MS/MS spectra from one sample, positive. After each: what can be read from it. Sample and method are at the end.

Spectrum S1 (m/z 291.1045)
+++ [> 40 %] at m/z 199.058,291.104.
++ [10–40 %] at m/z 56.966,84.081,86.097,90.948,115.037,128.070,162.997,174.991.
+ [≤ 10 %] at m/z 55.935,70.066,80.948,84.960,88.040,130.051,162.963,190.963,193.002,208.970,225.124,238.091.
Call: Fragments with one fitting formula: 86.097 C5H12N+, 84.081 C5H10N+, 70.066 C4H8N+. Commonly read as 86.097 (leucine or isoleucine immonium), 84.081 (lysine or pipecolate immonium), though other structures fit. RT 31 s.

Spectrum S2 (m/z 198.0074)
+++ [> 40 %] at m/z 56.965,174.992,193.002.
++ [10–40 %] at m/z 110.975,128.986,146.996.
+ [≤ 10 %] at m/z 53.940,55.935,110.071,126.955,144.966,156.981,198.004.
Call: Probably not a sample metabolite as such: calcium adduct ion, CaC6H8NO4+. RT 31 s.

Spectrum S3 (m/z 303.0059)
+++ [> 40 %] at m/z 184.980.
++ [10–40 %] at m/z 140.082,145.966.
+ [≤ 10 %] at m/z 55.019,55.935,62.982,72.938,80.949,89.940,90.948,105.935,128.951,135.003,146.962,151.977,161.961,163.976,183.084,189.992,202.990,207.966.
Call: Likely inorganic or metal-containing ion. RT 31 s.

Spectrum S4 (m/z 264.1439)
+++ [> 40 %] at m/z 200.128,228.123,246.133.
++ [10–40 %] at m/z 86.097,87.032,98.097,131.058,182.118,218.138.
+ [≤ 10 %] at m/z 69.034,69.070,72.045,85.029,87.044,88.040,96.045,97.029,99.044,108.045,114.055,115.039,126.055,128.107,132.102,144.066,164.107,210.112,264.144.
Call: Likely formula C11H21NO6 ([M+H]+, ion C11H22NO6+). RT 32 s.
Possible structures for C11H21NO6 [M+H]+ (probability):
0.19 CC(C)CC(NCC(=O)C(O)C(O)CO)C(=O)O
0.06 CC(C)CC(NCC1(O)OCC(O)C1O)C(=O)O (in silico)
0.75 not listed
Fragment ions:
264.144 = C11H22NO6+ precursor
228.123 = C11H18NO4+ (loss of 2 H2O)
218.138 = C10H20NO4+ (loss of CH2O2)
210.112 = C11H16NO3+ (loss of 3 H2O)
200.128 = C10H18NO3+ (loss of CH2O2 + H2O)
182.118 = C10H16NO2+ (loss of CH6O4)
128.107 = C7H14NO+
114.055 = C5H8NO2+
108.045 = C6H6NO+
98.097 = C6H12N+
88.040 = C3H6NO2+
86.097 = C5H12N+
85.029 = C4H5O2+
69.070 = C5H9+

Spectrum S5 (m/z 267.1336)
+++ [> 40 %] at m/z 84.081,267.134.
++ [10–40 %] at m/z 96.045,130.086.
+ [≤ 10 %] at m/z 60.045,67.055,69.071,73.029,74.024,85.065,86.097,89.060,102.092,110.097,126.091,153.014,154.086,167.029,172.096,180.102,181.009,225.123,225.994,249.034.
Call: Likely formula C13H18N2O4 ([M+H]+, ion C13H19N2O4+). Likely class: Carboxylic acids and derivatives. RT 32 s.
Possible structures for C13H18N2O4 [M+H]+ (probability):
0.12 CC(=O)NC(CCCCn1ccc(=O)cc1)C(=O)O (in silico)
0.03 CC(=O)NC(CCCC[n+]1cccc(O)c1)C(=O)[O-] (in silico)
0.85 not listed
Fragment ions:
267.134 = C13H19N2O4+ precursor
130.086 = C6H12NO2+
126.091 = C7H12NO+
96.045 = C5H6NO+
89.060 = C4H9O2+
86.097 = C5H12N+
85.065 = C5H9O+
84.081 = C5H10N+
73.029 = C3H5O2+
67.055 = C5H7+
60.045 = C2H6NO+

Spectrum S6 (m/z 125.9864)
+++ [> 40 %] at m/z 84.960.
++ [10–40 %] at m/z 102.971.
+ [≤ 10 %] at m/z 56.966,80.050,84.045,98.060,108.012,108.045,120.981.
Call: Probably not a sample metabolite as such: calcium adduct ion, CaC3H4NO2+. RT 32 s.

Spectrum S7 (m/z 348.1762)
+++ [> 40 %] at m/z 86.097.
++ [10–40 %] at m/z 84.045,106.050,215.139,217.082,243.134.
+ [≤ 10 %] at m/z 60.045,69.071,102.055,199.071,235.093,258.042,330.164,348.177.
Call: Tentatively Ile-Glu-Ser, CCC(C)C(N)C(=O)NC(CCC(=O)O)C(=O)NC(CO)C(=O)O or a related isomer (C14H25N3O7, [M+H]+). Likely class: Polypeptides. RT 33 s.
Possible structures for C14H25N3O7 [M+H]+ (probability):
0.58 Ile-Glu-Ser, CCC(C)C(N)C(=O)NC(CCC(=O)O)C(=O)NC(CO)C(=O)O
0.05 Leu-Glu-Ser, CC(C)CC(N)C(=O)NC(CCC(=O)O)C(=O)NC(CO)C(=O)O
0.37 not listed
Fragment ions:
348.177 = C14H26N3O7+ precursor
243.134 = C11H19N2O4+
235.093 = C8H15N2O6+
217.082 = C8H13N2O5+
215.139 = C10H19N2O3+
106.050 = C3H8NO3+
102.055 = C4H8NO2+
86.097 = C5H12N+
84.045 = C4H6NO+
69.071 = C5H9+

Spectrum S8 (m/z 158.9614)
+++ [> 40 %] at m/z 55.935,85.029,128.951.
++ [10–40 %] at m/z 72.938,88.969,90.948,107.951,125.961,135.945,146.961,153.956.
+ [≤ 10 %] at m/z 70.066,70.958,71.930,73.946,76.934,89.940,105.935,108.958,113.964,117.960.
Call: Likely inorganic or metal-containing ion. RT 33 s.

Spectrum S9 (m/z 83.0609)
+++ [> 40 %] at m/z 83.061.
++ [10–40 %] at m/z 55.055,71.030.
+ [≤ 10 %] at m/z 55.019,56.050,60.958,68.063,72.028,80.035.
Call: Precursor loses HCN to 56.050. Fragments with one fitting formula: 56.050 C3H6N+, 55.055 C4H7+. RT 33 s.

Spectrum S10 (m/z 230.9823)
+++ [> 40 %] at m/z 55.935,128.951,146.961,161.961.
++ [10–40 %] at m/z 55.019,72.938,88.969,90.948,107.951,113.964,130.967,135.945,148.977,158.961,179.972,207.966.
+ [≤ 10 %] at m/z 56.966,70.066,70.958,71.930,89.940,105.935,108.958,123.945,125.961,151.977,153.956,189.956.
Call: Likely inorganic or metal-containing ion. RT 33 s.

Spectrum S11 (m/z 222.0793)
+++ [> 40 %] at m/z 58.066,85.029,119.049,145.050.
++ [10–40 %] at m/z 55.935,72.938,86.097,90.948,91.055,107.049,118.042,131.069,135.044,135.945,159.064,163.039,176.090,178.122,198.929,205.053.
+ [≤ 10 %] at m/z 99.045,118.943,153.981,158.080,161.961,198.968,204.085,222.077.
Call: The ion is C8H16NO4S+. A better scan would help confirm this. RT 34 s.
Fragment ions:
205.053 = C8H13O4S+ (loss of NH3)
145.050 = C6H9O4+ (loss of C2H7NS)
135.044 = C8H7O2+ (loss of H9NO2S)
119.049 = C8H7O+
118.042 = C8H6O+•
107.049 = C7H7O+
99.045 = C5H7O2+
91.055 = C7H7+
85.029 = C4H5O2+

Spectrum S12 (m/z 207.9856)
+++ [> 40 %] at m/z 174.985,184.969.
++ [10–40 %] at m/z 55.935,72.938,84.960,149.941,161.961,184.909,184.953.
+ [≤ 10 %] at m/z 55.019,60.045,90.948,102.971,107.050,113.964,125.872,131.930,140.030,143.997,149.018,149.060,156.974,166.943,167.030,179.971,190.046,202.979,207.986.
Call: Likely inorganic or metal-containing ion. RT 34 s.

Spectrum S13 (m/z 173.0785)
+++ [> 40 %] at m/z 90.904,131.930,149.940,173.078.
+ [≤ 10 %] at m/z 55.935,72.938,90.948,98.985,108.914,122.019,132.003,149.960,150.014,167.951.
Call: Likely inorganic or metal-containing ion. A better scan would help confirm this. RT 34 s.

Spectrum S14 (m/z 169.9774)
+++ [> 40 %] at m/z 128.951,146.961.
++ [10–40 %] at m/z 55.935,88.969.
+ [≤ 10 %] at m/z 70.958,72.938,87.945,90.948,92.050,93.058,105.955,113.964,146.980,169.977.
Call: Likely inorganic or metal-containing ion. RT 35 s.

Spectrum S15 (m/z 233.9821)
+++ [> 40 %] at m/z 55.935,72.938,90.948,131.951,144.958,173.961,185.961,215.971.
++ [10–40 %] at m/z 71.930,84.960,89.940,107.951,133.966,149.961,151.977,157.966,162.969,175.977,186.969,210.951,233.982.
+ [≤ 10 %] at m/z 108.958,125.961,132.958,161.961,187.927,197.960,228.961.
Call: Likely inorganic or metal-containing ion. RT 36 s.

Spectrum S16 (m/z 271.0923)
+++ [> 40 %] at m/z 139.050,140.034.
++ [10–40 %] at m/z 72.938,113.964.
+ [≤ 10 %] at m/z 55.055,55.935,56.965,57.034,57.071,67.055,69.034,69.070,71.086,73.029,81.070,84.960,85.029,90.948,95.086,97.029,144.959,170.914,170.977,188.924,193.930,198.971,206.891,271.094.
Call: Likely formula C11H14N2O6 ([M+H]+, ion C11H15N2O6+). RT 36 s.
Possible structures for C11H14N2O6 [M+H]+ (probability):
0.13 1 Beta-ribofuranosylpyridin-4-one 3-carboxamide, NC(=O)c1cn(C2OC(CO)C(O)C2O)ccc1=O
0.06 NC(=O)c1cccn(C2OC(CO)C(O)C2O)c1=O
0.81 not listed
Fragment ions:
271.094 = C11H15N2O6+ precursor
140.034 = C6H6NO3+
139.050 = C6H7N2O2+
97.029 = C5H5O2+
85.029 = C4H5O2+
57.034 = C3H5O+

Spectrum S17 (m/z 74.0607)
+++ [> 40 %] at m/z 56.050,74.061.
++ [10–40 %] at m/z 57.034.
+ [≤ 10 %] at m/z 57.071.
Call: Ion formula probably C3H8NO+. RT 36 s.
Possible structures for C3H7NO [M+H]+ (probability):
0.15 2-aminoprop-2-en-1-ol, C=C(N)CO
0.11 N-Methylacetamide, CNC(C)=O
0.09 Propanamide, CCC(N)=O
0.08 3-aminoprop-2-en-1-ol, NC=CCO
0.07 Aminoacetone, CC(=O)CN
0.50 not listed
Fragment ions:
74.061 = C3H8NO+ precursor
57.034 = C3H5O+ (loss of NH3)
56.050 = C3H6N+ (loss of H2O)

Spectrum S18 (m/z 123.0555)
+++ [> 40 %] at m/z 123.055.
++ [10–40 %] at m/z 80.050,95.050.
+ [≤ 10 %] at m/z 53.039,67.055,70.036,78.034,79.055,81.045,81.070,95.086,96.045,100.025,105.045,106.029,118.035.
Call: The ion is C6H7N2O+. RT 37 s.

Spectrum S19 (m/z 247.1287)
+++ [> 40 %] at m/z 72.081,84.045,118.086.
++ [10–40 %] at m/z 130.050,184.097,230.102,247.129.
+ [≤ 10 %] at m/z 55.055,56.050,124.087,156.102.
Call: Likely gamma-glutamylvaline, CC(C)C(NC(=O)CCC(N)C(=O)O)C(=O)O (C10H18N2O5, [M+H]+). RT 37 s.
Possible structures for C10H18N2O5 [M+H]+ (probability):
0.71 gamma-glutamylvaline, CC(C)C(NC(=O)CCC(N)C(=O)O)C(=O)O
0.04 2-amino-5-[[(1S)-1-carboxybutyl]amino]-5-oxopentanoic acid, CCCC(NC(=O)CCC(N)C(=O)O)C(=O)O
0.25 not listed
Fragment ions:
247.129 = C10H19N2O5+ precursor
230.102 = C10H16NO5+ (loss of NH3)
184.097 = C9H14NO3+ (loss of CH5NO2)
156.102 = C8H14NO2+ (loss of C2H5NO3)
130.050 = C5H8NO3+ (*C(=O)CCC(N)C(=O)O)
118.086 = C5H12NO2+ (*NC(C(=O)O)C(C)C)
84.045 = C4H6NO+
72.081 = C4H10N+ valine immonium
55.055 = C4H7+

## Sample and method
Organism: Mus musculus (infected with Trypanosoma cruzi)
Instrument: Q Exactive
Material: blood plasma
Treatment: benznidazole
Method: polar C18, positive mode, Q Exactive
Health: acute Chagas disease
Latitude and longitude as deposited: 35.19 N, 97.44 W
Extract: methanol (100%)
Data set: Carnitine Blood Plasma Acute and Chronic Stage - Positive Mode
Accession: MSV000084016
